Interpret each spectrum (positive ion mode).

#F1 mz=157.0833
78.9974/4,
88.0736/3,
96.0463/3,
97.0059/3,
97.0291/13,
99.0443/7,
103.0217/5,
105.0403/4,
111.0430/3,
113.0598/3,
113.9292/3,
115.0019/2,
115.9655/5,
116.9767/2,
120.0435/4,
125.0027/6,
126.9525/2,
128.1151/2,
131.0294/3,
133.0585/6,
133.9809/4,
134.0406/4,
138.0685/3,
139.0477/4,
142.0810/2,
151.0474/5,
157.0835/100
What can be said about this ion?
Fragments with one fitting formula: 113.0598 C6H9O2+, 99.0443 C5H7O2+, 97.0291 C5H5O2+. No formula scored well. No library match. Retention 37 s.

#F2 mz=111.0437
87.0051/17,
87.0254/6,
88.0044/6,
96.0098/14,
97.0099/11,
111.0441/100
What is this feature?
Best ion formula, uncertain: C6H7O2+. This scan alone may not settle the call. Retention 40 s.

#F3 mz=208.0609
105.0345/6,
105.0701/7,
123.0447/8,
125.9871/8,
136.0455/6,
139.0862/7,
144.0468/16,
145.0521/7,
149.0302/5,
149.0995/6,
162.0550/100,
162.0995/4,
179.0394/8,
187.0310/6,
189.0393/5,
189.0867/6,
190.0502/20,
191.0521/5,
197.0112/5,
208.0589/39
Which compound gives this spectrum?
Ion C10H10NO4+, likely [M+H]+ of C10H9NO4; structure open. This scan alone may not settle the call. Confidence 0.91. Retention 42 s.
Structure candidates for C10H9NO4 [M+H]+, most likely first: 2-(6-hydroxy-2-oxo-1,3-dihydroindol-3-yl)acetic acid, O=C(O)CC1C(=O)Nc2cc(O)ccc21: 0.07; 2-(7-hydroxy-2-oxo-1,3-dihydroindol-3-yl)acetic acid, O=C(O)CC1C(=O)Nc2c(O)cccc21: 0.06; 2-(5-hydroxy-2-oxo-1,3-dihydroindol-3-yl)acetic acid, O=C(O)CC1C(=O)Nc2ccc(O)cc21 (in silico): 0.04; other: 0.83
Fragment ions: 208.0589: C10H10NO4+ (precursor); 190.0502: C10H8NO3+ loss of H2O; 162.0550: C9H8NO2+ loss of CH2O2; 123.0447: C7H7O2+ loss of C3H3NO2; 105.0701: C8H9+

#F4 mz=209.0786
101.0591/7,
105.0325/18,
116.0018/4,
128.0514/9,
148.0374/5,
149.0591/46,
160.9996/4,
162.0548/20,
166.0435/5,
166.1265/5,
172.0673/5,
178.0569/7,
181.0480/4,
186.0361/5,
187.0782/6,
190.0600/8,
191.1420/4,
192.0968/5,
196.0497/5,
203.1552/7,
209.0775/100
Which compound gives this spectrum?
Best ion formula, uncertain: C9H14NaO4+. This scan alone may not settle the call. Confidence 0.75. Retention 48 s.
Fragment ions: 209.0775: C9H14NaO4+ (precursor); 149.0591: C9H9O2+ loss of H5NaO2; 105.0325: C7H5O+; 101.0591: C5H9O2+

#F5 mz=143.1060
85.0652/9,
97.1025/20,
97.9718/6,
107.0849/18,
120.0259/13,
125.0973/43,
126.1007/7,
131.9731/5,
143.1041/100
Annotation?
Losses from the precursor: 2 H2O to 107.0849. Fragments with one fitting formula: 85.0652 C5H9O+. No formula scored well. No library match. Retention 54 s.

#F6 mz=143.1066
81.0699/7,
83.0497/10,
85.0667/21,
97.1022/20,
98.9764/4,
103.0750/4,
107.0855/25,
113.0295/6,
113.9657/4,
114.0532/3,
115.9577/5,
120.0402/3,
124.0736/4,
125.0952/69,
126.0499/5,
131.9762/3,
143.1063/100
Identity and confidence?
The ion is C8H15O2+. This scan alone may not settle the call. Confidence 0.98. Retention 55 s.
Fragment ions: 143.1063: C8H15O2+ (precursor); 125.0952: C8H13O+ loss of H2O; 107.0855: C8H11+ loss of 2 H2O; 103.0750: C5H11O2+ loss of C3H4; 83.0497: C5H7O+ loss of C3H8O; 81.0699: C6H9+ loss of C2H6O2

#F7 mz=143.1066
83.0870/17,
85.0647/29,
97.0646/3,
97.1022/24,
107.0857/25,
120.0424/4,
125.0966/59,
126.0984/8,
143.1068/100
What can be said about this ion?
Ion C8H15O2+, likely [M+H]+ of C8H14O2; structure open. This scan alone may not settle the call. Confidence 0.74. Retention 56 s.
Fragment ions: 143.1068: C8H15O2+ (precursor); 125.0966: C8H13O+ loss of H2O; 107.0857: C8H11+ loss of 2 H2O; 97.0646: C6H9O+ loss of C2H6O; 85.0647: C5H9O+ loss of C3H6O

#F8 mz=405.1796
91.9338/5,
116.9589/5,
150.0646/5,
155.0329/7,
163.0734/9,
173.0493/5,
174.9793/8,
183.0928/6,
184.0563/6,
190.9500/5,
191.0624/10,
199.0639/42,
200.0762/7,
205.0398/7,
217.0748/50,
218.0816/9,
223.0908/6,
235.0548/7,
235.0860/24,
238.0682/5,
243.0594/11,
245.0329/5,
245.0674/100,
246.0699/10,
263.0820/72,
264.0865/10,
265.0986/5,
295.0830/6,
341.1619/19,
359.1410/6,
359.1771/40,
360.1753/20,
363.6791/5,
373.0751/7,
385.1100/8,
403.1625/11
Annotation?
Best ion formula, uncertain: C24H25N2O4+. This scan alone may not settle the call. Confidence 0.80. Retention 57 s.
Fragment ions: 341.1619: C20H23NO4+•; 263.0820: C16H11N2O2+; 245.0674: C13H11NO4+•; 235.0860: C15H11N2O+; 218.0816: C12H12NO3+; 217.0748: C15H9N2+; 155.0329: C7H7O4+

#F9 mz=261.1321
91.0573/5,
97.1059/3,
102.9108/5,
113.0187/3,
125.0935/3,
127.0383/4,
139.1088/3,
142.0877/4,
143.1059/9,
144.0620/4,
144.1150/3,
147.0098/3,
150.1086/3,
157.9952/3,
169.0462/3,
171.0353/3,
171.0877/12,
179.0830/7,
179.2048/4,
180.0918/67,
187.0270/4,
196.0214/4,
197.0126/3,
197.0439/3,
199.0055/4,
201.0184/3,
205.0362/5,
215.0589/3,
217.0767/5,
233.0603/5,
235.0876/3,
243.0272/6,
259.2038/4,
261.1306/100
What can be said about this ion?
Best ion formula, uncertain: C10H22NaO6+. This ion alone may not settle the call. Retention 57 s.

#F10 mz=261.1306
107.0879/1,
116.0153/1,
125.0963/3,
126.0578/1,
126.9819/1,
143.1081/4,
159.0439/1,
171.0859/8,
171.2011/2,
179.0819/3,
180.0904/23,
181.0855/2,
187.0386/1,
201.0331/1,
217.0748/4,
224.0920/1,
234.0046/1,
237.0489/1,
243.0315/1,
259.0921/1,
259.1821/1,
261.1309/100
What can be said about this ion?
Best ion formula, uncertain: C10H22NaO6+. This ion alone may not settle the call. Retention 58 s.

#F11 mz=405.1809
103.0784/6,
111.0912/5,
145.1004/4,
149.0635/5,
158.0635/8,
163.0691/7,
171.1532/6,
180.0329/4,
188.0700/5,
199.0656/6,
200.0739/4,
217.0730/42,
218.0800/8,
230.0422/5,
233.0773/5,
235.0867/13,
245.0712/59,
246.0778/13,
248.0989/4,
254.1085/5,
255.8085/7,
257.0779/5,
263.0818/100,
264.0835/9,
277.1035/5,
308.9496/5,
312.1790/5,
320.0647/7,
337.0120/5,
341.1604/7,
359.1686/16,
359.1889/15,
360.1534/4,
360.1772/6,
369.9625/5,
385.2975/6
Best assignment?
Best ion formula, uncertain: C24H25N2O4+. This scan alone may not settle the call. Confidence 0.81. Retention 58 s.
Fragment ions: 263.0818: C16H11N2O2+; 246.0778: C16H10N2O+•; 245.0712: C16H9N2O+; 235.0867: C15H11N2O+; 218.0800: C12H12NO3+; 217.0730: C12H11NO3+•; 188.0700: C11H10NO2+; 145.1004: C11H13+; 111.0912: C6H11N2+

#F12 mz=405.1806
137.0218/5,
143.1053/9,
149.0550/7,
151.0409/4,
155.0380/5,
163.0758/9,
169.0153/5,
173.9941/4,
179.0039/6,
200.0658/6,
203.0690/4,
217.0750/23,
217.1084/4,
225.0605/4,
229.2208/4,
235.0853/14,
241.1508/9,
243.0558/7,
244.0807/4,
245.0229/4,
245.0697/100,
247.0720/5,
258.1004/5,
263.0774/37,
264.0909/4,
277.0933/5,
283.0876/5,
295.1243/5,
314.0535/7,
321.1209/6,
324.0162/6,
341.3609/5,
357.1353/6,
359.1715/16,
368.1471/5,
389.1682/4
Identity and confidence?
Best ion formula, uncertain: C24H25N2O4+. Confidence 0.83. Retention 59 s.
Fragment ions: 295.1243: C21H15N2+; 245.0697: C16H9N2O+; 235.0853: C15H11N2O+; 217.0750: C15H9N2+; 203.0690: C12H11O3+; 163.0758: C10H11O2+; 149.0550: C4H9N2O4+

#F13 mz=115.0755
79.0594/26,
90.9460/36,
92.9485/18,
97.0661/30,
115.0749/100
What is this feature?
Ion C6H11O2+, likely [M+H]+ of C6H10O2; structure open. Retention 67 s.

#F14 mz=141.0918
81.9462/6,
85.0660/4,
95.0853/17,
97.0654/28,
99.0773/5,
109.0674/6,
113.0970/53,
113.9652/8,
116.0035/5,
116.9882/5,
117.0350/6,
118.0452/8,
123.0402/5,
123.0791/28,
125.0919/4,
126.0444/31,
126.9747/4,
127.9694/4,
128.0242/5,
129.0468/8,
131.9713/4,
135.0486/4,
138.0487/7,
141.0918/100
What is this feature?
The ion is C8H13O2+. This scan alone may not settle the call. Retention 71 s.

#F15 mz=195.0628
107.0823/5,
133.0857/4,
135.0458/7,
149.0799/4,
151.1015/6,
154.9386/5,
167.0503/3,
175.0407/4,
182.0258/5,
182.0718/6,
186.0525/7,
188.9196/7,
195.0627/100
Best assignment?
Best ion formula, uncertain: C8H12NaO4+. This scan alone may not settle the call. Retention 72 s.

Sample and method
Sample origin: Homo sapiens
Instrument: maXis
Material: feces
Dataset: Danone fermentation study
Tags: fecal, fermentation, fermented foods
